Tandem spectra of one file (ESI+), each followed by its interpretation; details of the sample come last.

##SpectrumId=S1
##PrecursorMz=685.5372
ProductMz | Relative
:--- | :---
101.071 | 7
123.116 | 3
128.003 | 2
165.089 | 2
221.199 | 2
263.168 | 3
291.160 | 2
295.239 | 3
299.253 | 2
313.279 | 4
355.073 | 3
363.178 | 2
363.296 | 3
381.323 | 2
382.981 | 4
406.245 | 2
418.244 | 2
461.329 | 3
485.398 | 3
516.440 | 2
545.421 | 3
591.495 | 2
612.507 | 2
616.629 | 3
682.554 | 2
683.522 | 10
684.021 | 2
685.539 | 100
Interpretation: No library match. Formula: undetermined. Fragments with one fitting formula: 101.071 C4H9N2O+. RT 828 s.

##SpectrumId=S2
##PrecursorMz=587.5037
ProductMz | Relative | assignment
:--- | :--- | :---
95.085 | 4 | C7H11+
119.086 | 3 | C9H11+
123.084 | 3 | 
135.117 | 3 | C10H15+
147.117 | 3 | C11H15+
149.134 | 3 | 
161.128 | 2 | 
161.143 | 3 | 
171.114 | 3 | 
175.148 | 3 | C13H19+
177.166 | 2 | C13H21+
189.164 | 3 | C14H21+
191.179 | 2 | C14H23+
213.164 | 2 | C16H21+
245.197 | 2 | 
303.234 | 3 | C20H31O2+
319.264 | 4 | C21H35O2+
333.279 | 3 | C22H37O2+
355.325 | 2 | 
388.323 | 3 | 
403.359 | 5 | C27H47O2+
417.378 | 3 | 
523.446 | 5 | C36H59O2+ loss of C2H8O2
541.466 | 4 | C36H61O3+ loss of C2H6O
569.495 | 10 | C38H65O3+ loss of H2O
570.496 | 3 | 
585.493 | 6 | 
587.503 | 100 | C38H67O4+ precursor
Interpretation: Ion formula probably C38H67O4+. RT 828 s.
Chance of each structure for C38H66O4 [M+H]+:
CCC=CCC=CCC=CCC=CCCC(=O)OC(CCCCCCCCCCCCC)CCCCCCCC(=O)O: 0.09
CCCCCC=CCC=CCC=CCC=CCCCCCCCC(=O)OC(CCCCCCCCCCC)CC(=O)O: 0.08
CCCCCC=CCC=CCC=CCC=CCCCCCCCC(=O)OC(CCCC)CCCCCCCCC(=O)O: 0.03
not listed: 0.80

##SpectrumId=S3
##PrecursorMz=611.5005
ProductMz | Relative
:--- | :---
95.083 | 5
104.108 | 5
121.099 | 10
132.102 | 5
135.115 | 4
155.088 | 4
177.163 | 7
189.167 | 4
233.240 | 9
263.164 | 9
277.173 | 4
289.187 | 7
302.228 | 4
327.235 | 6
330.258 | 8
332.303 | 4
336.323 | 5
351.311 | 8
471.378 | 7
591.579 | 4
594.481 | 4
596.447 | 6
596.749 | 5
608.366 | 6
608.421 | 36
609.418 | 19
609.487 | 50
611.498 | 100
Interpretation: Ion formula probably C40H67O4+. A better scan would help confirm this. RT 829 s.

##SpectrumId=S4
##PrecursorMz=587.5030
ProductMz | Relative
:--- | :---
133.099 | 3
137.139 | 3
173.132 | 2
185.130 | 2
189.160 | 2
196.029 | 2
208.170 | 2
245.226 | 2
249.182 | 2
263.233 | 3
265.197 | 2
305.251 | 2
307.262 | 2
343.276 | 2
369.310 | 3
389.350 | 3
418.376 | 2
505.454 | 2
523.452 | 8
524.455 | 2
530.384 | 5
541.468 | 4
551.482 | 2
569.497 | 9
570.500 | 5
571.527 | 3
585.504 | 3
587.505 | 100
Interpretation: Ion formula probably C38H67O4+. A better scan would help confirm this. RT 829 s.

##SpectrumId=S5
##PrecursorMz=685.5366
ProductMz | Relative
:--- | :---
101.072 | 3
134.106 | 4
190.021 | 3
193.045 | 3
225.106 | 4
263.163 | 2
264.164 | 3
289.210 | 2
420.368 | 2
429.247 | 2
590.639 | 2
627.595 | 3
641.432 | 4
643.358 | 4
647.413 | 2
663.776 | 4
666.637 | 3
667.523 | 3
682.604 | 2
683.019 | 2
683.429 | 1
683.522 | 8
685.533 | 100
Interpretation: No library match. Formula: undetermined. Precursor loses H2O to 667.523. Fragments with one fitting formula: 101.072 C4H9N2O+. RT 832 s.

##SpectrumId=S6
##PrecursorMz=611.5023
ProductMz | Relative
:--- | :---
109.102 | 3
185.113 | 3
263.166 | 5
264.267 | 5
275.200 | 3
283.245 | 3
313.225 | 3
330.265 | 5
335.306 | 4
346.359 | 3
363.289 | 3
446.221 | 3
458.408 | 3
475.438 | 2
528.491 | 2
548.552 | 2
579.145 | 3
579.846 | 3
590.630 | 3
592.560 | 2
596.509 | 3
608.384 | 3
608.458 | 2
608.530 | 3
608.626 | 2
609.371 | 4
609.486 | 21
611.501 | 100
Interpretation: Ion formula probably C40H67O4+. A better scan would help confirm this. RT 832 s.

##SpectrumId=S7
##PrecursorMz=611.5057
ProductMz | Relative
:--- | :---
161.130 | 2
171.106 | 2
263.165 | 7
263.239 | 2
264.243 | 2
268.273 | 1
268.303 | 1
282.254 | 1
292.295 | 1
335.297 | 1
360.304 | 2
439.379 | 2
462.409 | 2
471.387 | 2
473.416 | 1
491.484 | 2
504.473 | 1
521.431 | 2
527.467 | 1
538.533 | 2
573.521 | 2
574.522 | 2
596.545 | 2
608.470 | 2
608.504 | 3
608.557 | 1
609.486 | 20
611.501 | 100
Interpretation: Ion formula probably C40H67O4+. A better scan would help confirm this. RT 833 s.

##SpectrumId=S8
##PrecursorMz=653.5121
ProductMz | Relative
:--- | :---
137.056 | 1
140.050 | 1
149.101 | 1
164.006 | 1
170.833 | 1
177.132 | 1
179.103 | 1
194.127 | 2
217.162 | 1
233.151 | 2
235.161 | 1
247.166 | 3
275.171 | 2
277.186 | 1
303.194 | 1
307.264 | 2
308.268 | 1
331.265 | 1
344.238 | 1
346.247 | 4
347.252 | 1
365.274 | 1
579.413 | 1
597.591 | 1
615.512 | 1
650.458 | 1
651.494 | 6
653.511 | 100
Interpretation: Ion formula probably C40H70NaO5+. Another ion of the same compound would help confirm this. RT 834 s.

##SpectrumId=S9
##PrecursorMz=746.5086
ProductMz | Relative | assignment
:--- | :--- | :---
120.968 | 18 | C2H2O4P+
121.103 | 7 | 
129.053 | 6 | C4H10NaO3+
164.012 | 22 | 
165.008 | 6 | 
182.016 | 6 | 
184.076 | 9 | C12H10NO+
189.160 | 7 | 
203.186 | 6 | 
279.270 | 9 | C19H35O+
281.218 | 6 | 
346.293 | 6 | C19H40NO4+
361.281 | 15 | 
464.229 | 7 | 
512.014 | 7 | 
560.188 | 7 | 
603.524 | 7 | 
605.492 | 7 | 
606.496 | 18 | 
703.469 | 28 | C39H69NaO7P+ loss of C2H5N
704.477 | 9 | 
709.379 | 29 | 
711.376 | 7 | 
742.599 | 6 | 
743.534 | 9 | 
744.498 | 9 | 
744.843 | 23 | 
746.516 | 100 | C41H74NNaO7P+ precursor
Interpretation: Ion formula probably C41H74NNaO7P+. A better scan would help confirm this. RT 835 s.

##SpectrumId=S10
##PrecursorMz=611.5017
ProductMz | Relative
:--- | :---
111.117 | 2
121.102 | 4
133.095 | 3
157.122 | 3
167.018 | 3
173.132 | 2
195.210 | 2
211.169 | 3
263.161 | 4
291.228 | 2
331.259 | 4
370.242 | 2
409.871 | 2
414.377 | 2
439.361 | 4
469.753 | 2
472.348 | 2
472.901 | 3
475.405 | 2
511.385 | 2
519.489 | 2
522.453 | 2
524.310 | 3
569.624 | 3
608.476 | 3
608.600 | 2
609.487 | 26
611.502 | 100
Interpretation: Ion formula probably C40H67O4+. A better scan would help confirm this. RT 835 s.

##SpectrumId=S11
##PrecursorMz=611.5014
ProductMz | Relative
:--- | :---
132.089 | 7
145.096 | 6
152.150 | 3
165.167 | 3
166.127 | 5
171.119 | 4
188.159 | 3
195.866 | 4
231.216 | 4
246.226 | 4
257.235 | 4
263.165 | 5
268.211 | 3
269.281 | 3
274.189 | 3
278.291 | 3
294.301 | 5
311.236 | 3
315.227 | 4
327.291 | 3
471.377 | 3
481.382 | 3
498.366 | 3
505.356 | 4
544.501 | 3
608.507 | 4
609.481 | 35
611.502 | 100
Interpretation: Ion formula probably C40H67O4+. A better scan would help confirm this. RT 836 s.

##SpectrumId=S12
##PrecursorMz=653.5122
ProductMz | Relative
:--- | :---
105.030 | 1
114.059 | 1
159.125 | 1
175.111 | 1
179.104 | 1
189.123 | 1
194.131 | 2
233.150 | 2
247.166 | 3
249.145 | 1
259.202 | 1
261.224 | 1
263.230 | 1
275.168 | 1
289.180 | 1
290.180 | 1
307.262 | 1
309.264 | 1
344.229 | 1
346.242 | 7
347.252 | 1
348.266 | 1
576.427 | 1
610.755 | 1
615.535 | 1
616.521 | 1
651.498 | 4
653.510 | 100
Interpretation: Ion formula probably C40H70NaO5+. Another ion of the same compound would help confirm this. RT 836 s.

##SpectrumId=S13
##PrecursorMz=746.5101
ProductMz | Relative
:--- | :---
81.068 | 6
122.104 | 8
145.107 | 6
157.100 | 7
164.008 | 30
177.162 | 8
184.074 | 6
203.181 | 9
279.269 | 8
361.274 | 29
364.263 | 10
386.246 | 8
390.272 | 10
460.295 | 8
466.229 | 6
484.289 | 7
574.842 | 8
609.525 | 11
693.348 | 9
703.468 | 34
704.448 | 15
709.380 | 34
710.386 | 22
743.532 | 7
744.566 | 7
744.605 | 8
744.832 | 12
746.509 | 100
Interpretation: Ion formula probably C43H73NO7P+. A better scan would help confirm this. RT 836 s.

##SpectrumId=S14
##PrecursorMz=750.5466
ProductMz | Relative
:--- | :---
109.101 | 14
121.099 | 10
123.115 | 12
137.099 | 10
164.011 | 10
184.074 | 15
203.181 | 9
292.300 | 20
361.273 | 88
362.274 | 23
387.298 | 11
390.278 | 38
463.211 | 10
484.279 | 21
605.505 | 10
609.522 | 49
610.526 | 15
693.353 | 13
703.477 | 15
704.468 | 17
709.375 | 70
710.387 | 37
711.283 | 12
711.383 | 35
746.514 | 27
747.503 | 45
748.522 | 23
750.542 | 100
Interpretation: Ion formula probably C43H77NO7P+. RT 838 s.

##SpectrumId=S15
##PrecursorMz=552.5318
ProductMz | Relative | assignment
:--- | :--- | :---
113.137 | 6 | 
199.762 | 3 | 
243.171 | 4 | 
254.300 | 4 | 
265.269 | 3 | 
267.111 | 5 | 
270.279 | 8 | C17H36NO+
282.281 | 24 | C18H36NO+
286.281 | 5 | 
296.292 | 6 | C19H38NO+
296.318 | 7 | 
297.307 | 3 | 
298.311 | 8 | C19H40NO+
300.290 | 52 | C18H38NO2+
301.277 | 6 | 
301.318 | 7 | 
312.283 | 3 | 
313.278 | 4 | 
330.258 | 4 | 
428.357 | 4 | 
444.066 | 4 | 
449.403 | 6 | 
534.524 | 5 | C35H68NO2+ loss of H2O
537.459 | 3 | 
549.393 | 9 | 
549.439 | 13 | 
550.639 | 7 | 
552.536 | 100 | C35H70NO3+ precursor
Interpretation: Tentatively the lipid Cer 35:1;O2 (C35H69NO3, [M+H]+). A better scan would help confirm this. RT 838 s.

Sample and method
Organism: Mus musculus
Mass spectrometer: maXis
Preparation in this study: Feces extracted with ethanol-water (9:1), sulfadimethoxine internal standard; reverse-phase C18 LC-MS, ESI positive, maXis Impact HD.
Run details: strain: C57Bl/6; treatment: high-fat diet; genotype: Iga knockout; method: reverse phase C18, ESI positive, maXis Impact HD; extract: ethanol-water (9:1); health: obese no IgA; time: 11 months; antibiotics: none; material: feces
Dataset: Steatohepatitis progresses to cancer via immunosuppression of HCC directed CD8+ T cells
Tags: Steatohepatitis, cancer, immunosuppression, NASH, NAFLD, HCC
